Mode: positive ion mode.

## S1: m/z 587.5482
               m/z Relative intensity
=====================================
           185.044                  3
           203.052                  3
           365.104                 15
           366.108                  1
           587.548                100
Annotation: Ion formula C36H72N2NaO2+; adduct and structure open. Another ion of the same compound would help confirm this. It comes off at 13.1 min.

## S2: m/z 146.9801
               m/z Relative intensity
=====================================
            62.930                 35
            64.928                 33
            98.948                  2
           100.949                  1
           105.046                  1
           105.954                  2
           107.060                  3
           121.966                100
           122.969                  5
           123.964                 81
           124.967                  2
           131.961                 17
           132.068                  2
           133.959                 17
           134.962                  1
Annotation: Reads as inorganic or metal-containing ion. Estimated probability 0.80. It comes off at 13.1 min.

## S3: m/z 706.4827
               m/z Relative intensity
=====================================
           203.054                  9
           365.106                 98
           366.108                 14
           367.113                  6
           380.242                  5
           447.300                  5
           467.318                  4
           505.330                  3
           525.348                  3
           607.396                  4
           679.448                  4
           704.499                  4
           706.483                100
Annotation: Ion formula probably C37H71NO9P+. The selected precursor is its M+2 isotope peak. It comes off at 12.3 min.

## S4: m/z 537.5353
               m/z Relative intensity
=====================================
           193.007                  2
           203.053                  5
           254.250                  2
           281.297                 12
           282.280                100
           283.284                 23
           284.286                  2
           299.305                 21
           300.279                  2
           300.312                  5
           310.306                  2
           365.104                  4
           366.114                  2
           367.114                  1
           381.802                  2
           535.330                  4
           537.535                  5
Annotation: Tentatively N-[2-(hexadecanoylamino)ethyl]hexadecanamide, CCCCCCCCCCCCCCCC(=O)NCCNC(=O)CCCCCCCCCCCCCCC or a related isomer (C34H68N2O2, [M+H]+). A better scan would help confirm this. Estimated probability 0.62. It comes off at 12.0 min.
Peak assignments: 282.280 C18H36NO+ | 299.305 C18H39N2O+ | 537.535 C34H69N2O2+ precursor
Chance of each structure for C34H68N2O2 [M+H]+: N-[2-(hexadecanoylamino)ethyl]hexadecanamide, CCCCCCCCCCCCCCCC(=O)NCCNC(=O)CCCCCCCCCCCCCCC 62% | something else 38%

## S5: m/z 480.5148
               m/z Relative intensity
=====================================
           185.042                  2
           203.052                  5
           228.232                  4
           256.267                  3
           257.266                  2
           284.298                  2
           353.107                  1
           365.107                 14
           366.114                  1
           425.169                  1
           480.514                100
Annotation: Ion formula probably C32H66NO+. A better scan would help confirm this. It comes off at 13.1 min.

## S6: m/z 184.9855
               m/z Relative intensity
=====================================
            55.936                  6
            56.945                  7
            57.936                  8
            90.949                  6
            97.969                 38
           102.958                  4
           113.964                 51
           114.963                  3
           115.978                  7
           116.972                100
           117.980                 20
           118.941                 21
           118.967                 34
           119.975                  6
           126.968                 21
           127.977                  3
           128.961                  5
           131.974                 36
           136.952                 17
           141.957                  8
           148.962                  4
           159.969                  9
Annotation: Reads as inorganic or metal-containing ion. A better scan would help confirm this. Estimated probability 0.78. It comes off at 13.3 min.

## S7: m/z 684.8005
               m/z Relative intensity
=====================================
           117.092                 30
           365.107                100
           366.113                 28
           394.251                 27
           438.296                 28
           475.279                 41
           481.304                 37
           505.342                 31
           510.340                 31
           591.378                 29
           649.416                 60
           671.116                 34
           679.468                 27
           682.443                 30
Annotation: Reads as inorganic or metal-containing ion. A better scan would help confirm this. Estimated probability 0.78. It comes off at 11.9 min.

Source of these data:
Source given for the study: food metagenome
Instrument: maXis
Study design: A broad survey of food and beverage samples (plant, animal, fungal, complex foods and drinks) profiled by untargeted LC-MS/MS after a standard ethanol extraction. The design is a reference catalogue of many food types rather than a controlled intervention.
Sample metadata: material: mangosteen; extract: ethanol-water (19:1); setting: solid material, frozen; food category: food_source_plant; method: C18 reverse phase UHPLC, ESI positive, Bruker maXis impact HD
Study: GFOP - Food - Beverage - Data set 1
